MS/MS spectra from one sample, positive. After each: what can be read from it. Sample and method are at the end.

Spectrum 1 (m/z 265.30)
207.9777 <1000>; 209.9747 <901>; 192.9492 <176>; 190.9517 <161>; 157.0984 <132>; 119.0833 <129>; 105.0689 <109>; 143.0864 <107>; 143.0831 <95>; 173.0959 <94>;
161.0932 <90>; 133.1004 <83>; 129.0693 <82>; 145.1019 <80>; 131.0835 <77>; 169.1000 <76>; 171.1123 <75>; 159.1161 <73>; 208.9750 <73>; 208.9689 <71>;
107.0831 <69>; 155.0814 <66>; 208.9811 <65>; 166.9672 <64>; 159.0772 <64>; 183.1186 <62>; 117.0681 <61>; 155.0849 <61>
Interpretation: Not annotated. Observed at 1164 s.

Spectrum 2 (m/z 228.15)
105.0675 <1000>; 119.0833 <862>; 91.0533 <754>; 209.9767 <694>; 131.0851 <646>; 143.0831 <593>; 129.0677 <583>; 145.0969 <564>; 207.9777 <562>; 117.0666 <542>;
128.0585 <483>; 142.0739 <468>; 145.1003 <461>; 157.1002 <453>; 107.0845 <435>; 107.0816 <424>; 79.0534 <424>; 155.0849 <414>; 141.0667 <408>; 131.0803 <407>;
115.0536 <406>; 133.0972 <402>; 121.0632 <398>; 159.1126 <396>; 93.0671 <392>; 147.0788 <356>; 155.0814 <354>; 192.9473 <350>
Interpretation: Small ions: 107.0816 C3H11N2O2+. Observed at 1165 s.

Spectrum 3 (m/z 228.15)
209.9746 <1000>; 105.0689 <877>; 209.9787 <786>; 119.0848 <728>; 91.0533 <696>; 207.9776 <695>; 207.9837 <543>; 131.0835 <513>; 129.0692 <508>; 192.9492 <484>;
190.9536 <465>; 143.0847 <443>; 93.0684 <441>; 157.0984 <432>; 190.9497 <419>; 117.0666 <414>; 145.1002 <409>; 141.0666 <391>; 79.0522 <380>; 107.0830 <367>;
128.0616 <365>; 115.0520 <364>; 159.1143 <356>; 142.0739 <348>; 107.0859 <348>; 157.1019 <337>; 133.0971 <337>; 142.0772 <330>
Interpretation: Small ions: 107.0859 C8H11+. Observed at 1164 s.

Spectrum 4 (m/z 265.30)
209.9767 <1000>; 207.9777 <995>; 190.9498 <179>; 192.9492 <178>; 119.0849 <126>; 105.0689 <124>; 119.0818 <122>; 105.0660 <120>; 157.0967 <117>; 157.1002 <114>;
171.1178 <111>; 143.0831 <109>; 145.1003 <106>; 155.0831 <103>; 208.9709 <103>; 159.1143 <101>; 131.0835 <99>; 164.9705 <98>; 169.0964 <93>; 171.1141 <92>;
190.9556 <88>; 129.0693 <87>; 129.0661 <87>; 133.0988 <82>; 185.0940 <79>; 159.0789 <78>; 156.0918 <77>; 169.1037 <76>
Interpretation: No annotation. Observed at 1165 s.

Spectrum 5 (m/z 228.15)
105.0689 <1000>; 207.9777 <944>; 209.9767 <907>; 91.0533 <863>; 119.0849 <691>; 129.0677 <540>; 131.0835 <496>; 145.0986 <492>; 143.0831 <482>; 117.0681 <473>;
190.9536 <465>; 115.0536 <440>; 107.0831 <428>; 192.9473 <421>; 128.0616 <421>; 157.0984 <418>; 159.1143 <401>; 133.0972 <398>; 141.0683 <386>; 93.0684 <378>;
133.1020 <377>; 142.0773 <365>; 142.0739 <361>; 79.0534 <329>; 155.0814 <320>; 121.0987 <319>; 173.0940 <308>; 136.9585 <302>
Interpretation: No annotation. Observed at 1164 s.

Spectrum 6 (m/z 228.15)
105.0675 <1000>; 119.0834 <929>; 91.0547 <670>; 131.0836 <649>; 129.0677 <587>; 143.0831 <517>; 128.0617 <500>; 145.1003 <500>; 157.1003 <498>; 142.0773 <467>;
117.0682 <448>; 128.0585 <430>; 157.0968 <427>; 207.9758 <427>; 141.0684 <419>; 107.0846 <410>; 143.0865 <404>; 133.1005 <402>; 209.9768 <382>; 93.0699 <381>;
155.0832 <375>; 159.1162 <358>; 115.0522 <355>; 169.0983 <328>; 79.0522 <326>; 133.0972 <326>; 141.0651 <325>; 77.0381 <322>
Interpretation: Small ions: 93.0699 C7H9+, 91.0547 C7H7+. Commonly read as 91.0547 (benzyl or tropylium), though other structures fit. Observed at 1166 s.

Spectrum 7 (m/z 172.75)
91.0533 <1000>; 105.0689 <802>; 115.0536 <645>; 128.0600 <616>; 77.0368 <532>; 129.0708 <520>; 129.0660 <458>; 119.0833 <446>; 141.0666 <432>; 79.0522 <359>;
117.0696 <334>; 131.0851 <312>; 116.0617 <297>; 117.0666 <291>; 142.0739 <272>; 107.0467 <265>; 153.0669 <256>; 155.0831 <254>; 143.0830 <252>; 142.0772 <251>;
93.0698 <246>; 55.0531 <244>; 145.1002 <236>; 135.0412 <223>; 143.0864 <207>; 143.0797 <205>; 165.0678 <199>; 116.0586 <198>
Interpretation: Unknown. Observed at 1164 s.

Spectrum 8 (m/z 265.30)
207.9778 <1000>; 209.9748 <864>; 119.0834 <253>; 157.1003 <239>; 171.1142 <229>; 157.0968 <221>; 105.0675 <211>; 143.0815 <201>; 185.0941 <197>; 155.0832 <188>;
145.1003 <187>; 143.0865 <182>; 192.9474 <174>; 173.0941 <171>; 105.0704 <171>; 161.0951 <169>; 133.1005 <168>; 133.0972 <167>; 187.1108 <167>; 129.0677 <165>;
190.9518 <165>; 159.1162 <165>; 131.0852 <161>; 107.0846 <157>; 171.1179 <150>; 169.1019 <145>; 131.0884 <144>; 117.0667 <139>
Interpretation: Not annotated. Observed at 1166 s.

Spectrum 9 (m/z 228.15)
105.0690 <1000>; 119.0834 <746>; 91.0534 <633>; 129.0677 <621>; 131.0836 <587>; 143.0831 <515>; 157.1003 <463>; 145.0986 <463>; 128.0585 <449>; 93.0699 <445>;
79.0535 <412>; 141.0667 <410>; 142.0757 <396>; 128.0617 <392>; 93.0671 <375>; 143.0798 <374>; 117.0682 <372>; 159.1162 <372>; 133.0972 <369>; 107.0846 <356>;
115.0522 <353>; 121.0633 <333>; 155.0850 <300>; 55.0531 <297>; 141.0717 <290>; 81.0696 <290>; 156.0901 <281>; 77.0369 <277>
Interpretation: Small ions: 93.0699 C7H9+, 81.0696 C6H9+. Observed at 1166 s.

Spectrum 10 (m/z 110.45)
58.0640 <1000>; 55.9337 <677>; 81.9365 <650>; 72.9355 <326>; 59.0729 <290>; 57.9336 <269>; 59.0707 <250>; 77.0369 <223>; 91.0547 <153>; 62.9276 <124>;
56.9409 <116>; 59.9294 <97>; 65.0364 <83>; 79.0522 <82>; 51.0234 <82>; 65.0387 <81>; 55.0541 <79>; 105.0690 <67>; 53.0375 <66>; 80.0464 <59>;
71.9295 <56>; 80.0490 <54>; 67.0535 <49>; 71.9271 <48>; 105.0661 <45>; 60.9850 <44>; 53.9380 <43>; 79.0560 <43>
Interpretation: Not annotated. Observed at 1166 s.

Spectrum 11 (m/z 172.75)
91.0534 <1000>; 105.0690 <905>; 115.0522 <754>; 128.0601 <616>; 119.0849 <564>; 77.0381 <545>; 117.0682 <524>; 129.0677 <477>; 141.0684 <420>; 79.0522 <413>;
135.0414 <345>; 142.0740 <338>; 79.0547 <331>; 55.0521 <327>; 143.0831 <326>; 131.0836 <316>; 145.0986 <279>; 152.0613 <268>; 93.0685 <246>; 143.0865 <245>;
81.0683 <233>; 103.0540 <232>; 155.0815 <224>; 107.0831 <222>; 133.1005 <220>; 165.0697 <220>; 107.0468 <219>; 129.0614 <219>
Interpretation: No confident match or formula. Observed at 1166 s.

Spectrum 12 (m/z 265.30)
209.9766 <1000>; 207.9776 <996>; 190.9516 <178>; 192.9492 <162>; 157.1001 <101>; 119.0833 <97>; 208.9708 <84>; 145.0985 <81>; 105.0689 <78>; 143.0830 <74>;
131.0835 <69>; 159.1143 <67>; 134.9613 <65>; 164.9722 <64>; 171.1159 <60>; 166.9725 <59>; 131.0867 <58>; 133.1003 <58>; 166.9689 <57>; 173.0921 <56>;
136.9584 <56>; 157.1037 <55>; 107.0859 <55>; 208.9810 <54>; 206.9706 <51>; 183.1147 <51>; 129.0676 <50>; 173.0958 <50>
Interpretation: Not annotated. Observed at 1164 s.

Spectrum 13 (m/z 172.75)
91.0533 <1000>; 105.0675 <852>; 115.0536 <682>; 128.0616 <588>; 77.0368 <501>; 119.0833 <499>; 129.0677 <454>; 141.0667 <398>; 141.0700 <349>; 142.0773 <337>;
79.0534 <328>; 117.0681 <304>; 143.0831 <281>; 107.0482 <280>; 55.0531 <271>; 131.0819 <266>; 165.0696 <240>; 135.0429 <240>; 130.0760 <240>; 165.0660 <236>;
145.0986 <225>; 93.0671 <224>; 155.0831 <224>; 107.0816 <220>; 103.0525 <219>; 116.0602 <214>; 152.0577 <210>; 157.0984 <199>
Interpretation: Unknown. Observed at 1164 s.

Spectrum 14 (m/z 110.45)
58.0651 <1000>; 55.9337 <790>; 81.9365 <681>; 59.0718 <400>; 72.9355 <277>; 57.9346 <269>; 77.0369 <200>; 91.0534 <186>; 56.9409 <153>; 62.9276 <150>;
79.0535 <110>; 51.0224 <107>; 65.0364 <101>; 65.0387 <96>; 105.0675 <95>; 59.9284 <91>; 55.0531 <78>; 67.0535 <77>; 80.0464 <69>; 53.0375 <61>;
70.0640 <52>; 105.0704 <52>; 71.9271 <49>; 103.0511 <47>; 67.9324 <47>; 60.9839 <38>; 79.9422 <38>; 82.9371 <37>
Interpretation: Not annotated. Observed at 1166 s.

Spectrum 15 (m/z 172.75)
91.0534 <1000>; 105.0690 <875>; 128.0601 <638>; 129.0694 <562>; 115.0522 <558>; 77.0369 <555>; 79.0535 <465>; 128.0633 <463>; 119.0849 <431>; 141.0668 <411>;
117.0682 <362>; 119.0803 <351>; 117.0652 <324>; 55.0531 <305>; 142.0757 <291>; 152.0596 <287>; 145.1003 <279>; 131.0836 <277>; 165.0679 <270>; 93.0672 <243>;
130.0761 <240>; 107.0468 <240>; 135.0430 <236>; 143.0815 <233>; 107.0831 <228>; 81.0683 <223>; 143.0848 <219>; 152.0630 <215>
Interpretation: No confident match or formula. Observed at 1167 s.

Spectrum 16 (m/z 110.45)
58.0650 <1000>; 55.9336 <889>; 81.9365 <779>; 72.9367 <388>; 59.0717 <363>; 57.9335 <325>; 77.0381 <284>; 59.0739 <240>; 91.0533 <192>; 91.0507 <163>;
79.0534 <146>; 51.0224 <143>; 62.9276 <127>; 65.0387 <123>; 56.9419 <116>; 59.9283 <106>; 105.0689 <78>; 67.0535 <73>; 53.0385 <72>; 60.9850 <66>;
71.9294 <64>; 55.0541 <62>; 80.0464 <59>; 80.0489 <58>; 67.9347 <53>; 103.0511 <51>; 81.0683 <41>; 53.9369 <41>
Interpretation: No confident match or formula. Observed at 1164 s.

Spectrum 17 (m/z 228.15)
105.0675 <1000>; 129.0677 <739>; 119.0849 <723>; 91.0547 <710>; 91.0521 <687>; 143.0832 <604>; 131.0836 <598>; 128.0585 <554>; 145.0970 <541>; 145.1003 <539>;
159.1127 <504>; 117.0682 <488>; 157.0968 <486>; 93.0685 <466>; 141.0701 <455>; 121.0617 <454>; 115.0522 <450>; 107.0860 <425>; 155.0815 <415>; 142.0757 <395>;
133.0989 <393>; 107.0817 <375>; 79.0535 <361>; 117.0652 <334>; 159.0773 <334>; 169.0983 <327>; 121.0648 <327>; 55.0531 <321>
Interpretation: Small ions: 141.0701 C11H9+, 107.0860 C8H11+, 107.0817 C3H11N2O2+, 91.0547 C7H7+. Commonly read as 91.0547 (benzyl or tropylium), though other structures fit. Observed at 1167 s.

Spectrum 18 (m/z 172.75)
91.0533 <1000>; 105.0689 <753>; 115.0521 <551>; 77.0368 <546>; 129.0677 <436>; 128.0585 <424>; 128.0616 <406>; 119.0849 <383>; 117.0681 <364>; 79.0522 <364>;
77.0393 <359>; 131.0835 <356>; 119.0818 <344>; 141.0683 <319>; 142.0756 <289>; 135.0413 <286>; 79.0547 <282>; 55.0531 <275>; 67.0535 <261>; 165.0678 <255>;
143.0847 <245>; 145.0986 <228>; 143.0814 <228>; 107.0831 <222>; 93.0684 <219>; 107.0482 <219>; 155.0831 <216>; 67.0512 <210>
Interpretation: No confident match or formula. Observed at 1165 s.

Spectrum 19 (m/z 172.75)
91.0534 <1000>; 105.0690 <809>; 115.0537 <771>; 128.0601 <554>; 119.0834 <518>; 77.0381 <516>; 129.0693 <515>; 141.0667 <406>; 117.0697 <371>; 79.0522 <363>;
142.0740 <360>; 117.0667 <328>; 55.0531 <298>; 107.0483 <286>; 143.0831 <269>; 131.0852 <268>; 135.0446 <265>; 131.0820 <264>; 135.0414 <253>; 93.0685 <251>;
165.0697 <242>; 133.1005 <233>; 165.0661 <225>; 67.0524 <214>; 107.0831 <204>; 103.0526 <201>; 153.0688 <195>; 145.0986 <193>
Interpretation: No confident match or formula. Observed at 1166 s.

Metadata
Study organism: Water
Method: in-house method, reversed-phase LC-HRMS
Material: drinking water passive sampler extract
MassIVE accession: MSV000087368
